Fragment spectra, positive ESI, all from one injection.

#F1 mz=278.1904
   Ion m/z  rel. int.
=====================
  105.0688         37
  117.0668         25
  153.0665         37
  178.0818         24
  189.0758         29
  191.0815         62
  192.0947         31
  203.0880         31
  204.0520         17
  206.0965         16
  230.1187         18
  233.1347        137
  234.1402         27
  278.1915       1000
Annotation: Ion formula C20H24N+; adduct and structure open. Elutes at 4.2 min.

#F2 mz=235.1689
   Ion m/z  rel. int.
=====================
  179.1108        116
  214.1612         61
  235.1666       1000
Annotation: Tentative composition C15H23O2+. A better scan would help confirm this. Elutes at 4.6 min.

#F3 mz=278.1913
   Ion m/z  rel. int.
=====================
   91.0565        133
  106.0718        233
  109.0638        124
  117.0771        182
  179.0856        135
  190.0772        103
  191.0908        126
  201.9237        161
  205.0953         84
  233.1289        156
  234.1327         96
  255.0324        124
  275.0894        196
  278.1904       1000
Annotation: Ion formula C20H24N+; adduct and structure open. A better scan would help confirm this. Elutes at 4.2 min.

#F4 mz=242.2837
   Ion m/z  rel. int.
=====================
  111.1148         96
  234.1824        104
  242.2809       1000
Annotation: Tentative composition C16H36N+. A better scan would help confirm this. Elutes at 6.4 min.

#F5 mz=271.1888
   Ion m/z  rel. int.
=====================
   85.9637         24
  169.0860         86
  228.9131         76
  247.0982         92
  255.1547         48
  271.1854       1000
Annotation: Ion formula C13H28NaO4+; adduct and structure open. This ion alone may not settle the call. Elutes at 4.4 min.

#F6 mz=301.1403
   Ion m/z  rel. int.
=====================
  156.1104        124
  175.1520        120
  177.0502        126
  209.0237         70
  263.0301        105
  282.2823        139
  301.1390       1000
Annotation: Tentative composition C16H22NaO4+. A better scan would help confirm this. Elutes at 6.3 min.

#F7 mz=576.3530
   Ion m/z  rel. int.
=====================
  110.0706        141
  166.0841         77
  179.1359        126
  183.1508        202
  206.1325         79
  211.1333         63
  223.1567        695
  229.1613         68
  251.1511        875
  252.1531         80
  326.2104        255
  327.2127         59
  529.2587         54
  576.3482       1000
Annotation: C28H46N7O6+; most likely C28H45N7O6 as [M+H]+. No structure assigned. A better scan would help confirm this. Elutes at 2.8 min.
Peak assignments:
m/z 110.0706 C5H8N3+
m/z 211.1333 C12H19O3+
m/z 576.3482 precursor
Structure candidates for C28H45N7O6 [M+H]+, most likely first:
CC(C)CC(NC(=O)C1CCCN1C(=O)C(CC(C)C)NC(=O)C(N)Cc1cnc[nH]1)C(=O)N1CCCC1C(=O)O (0.30)
CCC(C)C(NC(=O)C1CCCN1C(=O)C(NC(=O)C(N)Cc1cnc[nH]1)C(C)CC)C(=O)N1CCCC1C(=O)O (in silico) (0.03)
CCC(C)C(NC(=O)C(N)Cc1cnc[nH]1)C(=O)N1CCCC1C(=O)NC(CC(C)C)C(=O)N1CCCC1C(=O)O (in silico) (0.03)
none of these (0.64)

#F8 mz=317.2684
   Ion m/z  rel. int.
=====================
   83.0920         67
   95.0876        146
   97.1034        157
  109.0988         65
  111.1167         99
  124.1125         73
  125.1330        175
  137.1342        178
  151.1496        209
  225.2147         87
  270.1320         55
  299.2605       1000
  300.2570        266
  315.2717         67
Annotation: Ion formula C18H37O4+; adduct and structure open. A better scan would help confirm this. Elutes at 6.7 min.

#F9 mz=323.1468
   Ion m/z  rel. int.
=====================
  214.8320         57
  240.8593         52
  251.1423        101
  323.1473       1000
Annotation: Tentative composition C15H24NaO6+. A better scan would help confirm this. Elutes at 5.0 min.

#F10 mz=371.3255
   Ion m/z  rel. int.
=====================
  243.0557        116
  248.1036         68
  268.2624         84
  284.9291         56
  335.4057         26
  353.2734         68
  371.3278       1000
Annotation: Tentative composition C21H43N2O3+. A better scan would help confirm this. Elutes at 5.3 min.

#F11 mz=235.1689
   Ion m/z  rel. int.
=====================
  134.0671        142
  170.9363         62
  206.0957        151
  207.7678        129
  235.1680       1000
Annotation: Tentative composition C15H23O2+. Elutes at 5.9 min.

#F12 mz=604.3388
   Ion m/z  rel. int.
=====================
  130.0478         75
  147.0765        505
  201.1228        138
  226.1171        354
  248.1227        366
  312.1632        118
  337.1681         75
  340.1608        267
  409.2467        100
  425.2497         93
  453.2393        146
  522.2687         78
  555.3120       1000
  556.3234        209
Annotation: No confident match or formula. Elutes at 3.0 min.

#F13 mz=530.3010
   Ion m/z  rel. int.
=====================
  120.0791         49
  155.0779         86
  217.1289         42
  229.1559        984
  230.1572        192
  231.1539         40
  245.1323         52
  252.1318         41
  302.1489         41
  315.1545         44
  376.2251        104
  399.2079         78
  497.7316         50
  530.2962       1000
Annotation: Tentatively CCC(C)C(NC(=O)C1CCCN1C(=O)CNC(=O)C1CCCN1C(=O)C(N)Cc1ccccc1)C(=O)O or a related isomer (C27H39N5O6, [M+H]+). A better scan would help confirm this. Elutes at 3.2 min.
Peak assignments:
m/z 120.0791 C8H10N+
m/z 217.1289 C8H17N4O3+
m/z 245.1323 C19H17+
m/z 302.1489 C16H20N3O3+
m/z 399.2079 C26H27N2O2+ (loss of CH13N3O4)
m/z 530.2962 precursor
Structure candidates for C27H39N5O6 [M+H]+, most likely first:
CCC(C)C(NC(=O)C1CCCN1C(=O)CNC(=O)C1CCCN1C(=O)C(N)Cc1ccccc1)C(=O)O (0.29)
CC(C)CC(NC(=O)C1CCCN1C(=O)CNC(=O)C1CCCN1C(=O)C(N)Cc1ccccc1)C(=O)O (in silico) (0.07)
CCC(C)C(NC(=O)C1CCCN1C(=O)C(Cc1ccccc1)NC(=O)C1CCCN1C(=O)CN)C(=O)O (0.03)
none of these (0.61)

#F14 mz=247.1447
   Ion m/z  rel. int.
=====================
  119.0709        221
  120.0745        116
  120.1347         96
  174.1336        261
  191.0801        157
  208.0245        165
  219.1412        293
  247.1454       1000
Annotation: Tentative composition C14H19N2O2+. A better scan would help confirm this. Elutes at 3.1 min.

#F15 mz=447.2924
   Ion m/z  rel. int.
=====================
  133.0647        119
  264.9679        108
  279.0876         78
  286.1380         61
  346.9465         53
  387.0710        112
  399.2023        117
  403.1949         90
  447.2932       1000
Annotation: Tentative composition C21H44NaO8+. This ion alone may not settle the call. Elutes at 4.1 min.

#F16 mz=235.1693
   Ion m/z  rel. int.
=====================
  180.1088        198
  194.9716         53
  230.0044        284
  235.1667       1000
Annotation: Tentative composition C15H23O2+. Elutes at 4.6 min.

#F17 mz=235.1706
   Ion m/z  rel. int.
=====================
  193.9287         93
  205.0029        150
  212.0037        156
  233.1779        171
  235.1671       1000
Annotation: Tentative composition C15H23O2+. A better scan would help confirm this. Elutes at 4.9 min.

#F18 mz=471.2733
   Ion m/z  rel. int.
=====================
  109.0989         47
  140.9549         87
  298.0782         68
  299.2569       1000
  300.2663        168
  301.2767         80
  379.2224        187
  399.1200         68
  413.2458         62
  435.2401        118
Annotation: Likely the lipid LPG 15:0 (C21H43O9P, [M+H]+). Elutes at 5.6 min.
Peak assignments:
m/z 109.0989 C8H13+
m/z 299.2569 C18H35O3+ (loss of C3H9O6P)
m/z 379.2224 C18H36O6P+ (loss of C3H8O3)

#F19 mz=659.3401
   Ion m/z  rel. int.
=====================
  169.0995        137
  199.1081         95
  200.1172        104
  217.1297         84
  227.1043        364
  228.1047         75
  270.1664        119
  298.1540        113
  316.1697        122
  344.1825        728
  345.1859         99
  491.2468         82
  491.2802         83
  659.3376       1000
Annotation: C32H47N6O9+; most likely C32H46N6O9 as [M+H]+. No structure assigned. A better scan would help confirm this. Elutes at 3.0 min.
Peak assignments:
m/z 169.0995 C13H13+
m/z 199.1081 C9H15N2O3+
m/z 200.1172 C12H14N3+
m/z 217.1297 C8H17N4O3+
m/z 298.1540 C17H20N3O2+
m/z 659.3376 precursor
Structure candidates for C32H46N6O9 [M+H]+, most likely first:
CC(N)C(=O)N1CCCC1C(=O)NC(Cc1ccccc1)C(=O)N1CCCC1C(=O)NC(CCC(=O)O)C(=O)NC(C(=O)O)C(C)C (in silico) (0.21)
none of these (0.79)

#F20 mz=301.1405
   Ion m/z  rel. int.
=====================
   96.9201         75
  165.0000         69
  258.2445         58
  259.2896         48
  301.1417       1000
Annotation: Tentative composition C16H22NaO4+. A better scan would help confirm this. Elutes at 6.3 min.

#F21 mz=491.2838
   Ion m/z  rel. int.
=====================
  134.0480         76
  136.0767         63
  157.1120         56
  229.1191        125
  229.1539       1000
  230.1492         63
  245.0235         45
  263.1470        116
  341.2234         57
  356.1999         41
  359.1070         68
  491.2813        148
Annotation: C25H39N4O6+; most likely C25H38N4O6 as [M+H]+. No structure assigned. A better scan would help confirm this. Elutes at 2.8 min.
Peak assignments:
m/z 136.0767 C8H10NO+
m/z 229.1539 C11H21N2O3+
m/z 230.1492 C10H20N3O3+
m/z 341.2234 C21H29N2O2+ (loss of C4H10N2O4)
m/z 491.2813 precursor
Structure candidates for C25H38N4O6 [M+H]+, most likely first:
tyrosyl-l-valyl-l-prolyl-l-leucine, CC(C)CC(NC(=O)C1CCCN1C(=O)C(NC(=O)C(N)Cc1ccc(O)cc1)C(C)C)C(=O)O (0.25)
CCC(C)C(NC(=O)C1CCCN1C(=O)C(NC(=O)C(N)Cc1ccc(O)cc1)C(C)C)C(=O)O (in silico) (0.06)
none of these (0.69)

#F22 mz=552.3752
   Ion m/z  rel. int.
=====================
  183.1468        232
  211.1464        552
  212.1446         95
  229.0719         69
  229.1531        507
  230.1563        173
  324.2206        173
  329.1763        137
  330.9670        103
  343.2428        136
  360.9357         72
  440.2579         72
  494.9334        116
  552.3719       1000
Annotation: C28H50N5O6+; most likely C28H49N5O6 as [M+H]+. No structure assigned. A better scan would help confirm this. Elutes at 3.5 min.
Peak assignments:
m/z 211.1464 C16H19+
m/z 212.1446 C15H18N+
m/z 229.1531 C11H21N2O3+
m/z 324.2206 C12H30N5O5+
m/z 552.3719 precursor
Structure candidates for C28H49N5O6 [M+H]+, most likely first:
CCC(C)C(N)C(=O)N1CCCC1C(=O)NC(C(=O)N1CCCC1C(=O)NC(C(=O)O)C(C)CC)C(C)CC (in silico) (0.13)
CC(C)CC(N)C(=O)N1CCCC1C(=O)NC(CC(C)C)C(=O)N1CCCC1C(=O)NC(CC(C)C)C(=O)O (0.04)
none of these (0.83)

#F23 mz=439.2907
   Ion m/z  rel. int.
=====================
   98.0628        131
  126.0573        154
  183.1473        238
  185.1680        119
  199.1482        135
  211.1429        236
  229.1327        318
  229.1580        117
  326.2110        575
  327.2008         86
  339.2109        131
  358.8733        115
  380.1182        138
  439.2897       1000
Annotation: Tentative composition C22H39N4O5+. Elutes at 2.9 min.
Peak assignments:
m/z 183.1473 C10H19N2O+
m/z 199.1482 C15H19+
m/z 211.1429 C11H19N2O2+
m/z 229.1327 C14H17N2O+
m/z 229.1580 C16H21O+
m/z 326.2110 C21H28NO2+ (loss of CH11N3O3)
m/z 327.2008 C15H27N4O4+ (loss of C7H12O)
m/z 439.2897 precursor

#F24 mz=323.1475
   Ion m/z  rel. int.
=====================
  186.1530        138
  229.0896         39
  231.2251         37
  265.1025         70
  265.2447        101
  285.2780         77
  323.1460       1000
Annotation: Tentative composition C15H24NaO6+. A better scan would help confirm this. Elutes at 4.9 min.

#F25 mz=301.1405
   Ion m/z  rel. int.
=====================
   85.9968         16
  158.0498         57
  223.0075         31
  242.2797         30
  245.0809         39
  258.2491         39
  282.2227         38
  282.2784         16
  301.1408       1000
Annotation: Tentative composition C16H22NaO4+. A better scan would help confirm this. Elutes at 6.3 min.

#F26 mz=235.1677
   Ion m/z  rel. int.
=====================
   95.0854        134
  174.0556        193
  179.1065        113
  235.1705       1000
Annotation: Tentative composition C15H23O2+. Elutes at 3.7 min.
Peak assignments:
m/z 95.0854 C7H11+ (loss of C8H12O2)
m/z 179.1065 C11H15O2+ (loss of C4H8)
m/z 235.1705 precursor

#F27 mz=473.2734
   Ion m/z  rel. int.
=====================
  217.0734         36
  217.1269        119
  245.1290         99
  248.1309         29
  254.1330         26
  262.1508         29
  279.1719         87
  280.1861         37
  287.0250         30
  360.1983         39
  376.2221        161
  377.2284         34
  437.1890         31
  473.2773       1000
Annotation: C25H37N4O5+; most likely C25H36N4O5 as [M+H]+. No structure assigned. A better scan would help confirm this. Elutes at 3.1 min.
Peak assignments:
m/z 217.1269 C8H17N4O3+
m/z 280.1861 C11H26N3O5+ (loss of C14H11N)
m/z 360.1983 C24H26NO2+ (loss of CH11N3O3)
m/z 376.2221 C20H30N3O4+ (loss of C5H7NO)
m/z 473.2773 precursor

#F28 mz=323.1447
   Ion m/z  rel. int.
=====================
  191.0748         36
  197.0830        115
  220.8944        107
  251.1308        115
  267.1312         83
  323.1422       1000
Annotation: Tentative composition C15H24NaO6+. A better scan would help confirm this. Elutes at 5.0 min.

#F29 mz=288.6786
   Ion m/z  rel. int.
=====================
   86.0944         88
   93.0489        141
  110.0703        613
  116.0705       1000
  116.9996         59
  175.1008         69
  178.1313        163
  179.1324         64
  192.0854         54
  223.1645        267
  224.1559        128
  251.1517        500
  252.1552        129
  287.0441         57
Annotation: Low-mass fragments fit 86.0944 C5H12N+. Elutes at 2.8 min.

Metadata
Source: Staphylococcus aureus
MS platform: maXis
Extract: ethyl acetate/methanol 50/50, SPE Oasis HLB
Clinical group: atopic dermatitis
Material: bacterial isolate extract
Title: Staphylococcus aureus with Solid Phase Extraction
